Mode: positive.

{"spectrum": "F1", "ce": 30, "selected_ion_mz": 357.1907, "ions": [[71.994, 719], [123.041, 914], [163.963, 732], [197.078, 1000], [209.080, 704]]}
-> Best ion formula, uncertain: C18H29O7+. Another ion of the same compound would help confirm this. Much of the strong signal is not assigned to this ion. The spectrum may be mixed. tR 19 s.

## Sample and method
Source: Caenorhabditis elegans
Acquired on: Thermo Orbitrap ID-X Tribrid
Sample: material: whole worms (day 1 adults); method: positive mode lipidomics, C18; time: day 1 adult; genotype: wild type; medium: NGM plates with OP50, 51 mM NaCl; sample source: C.Elegans tissue
Title: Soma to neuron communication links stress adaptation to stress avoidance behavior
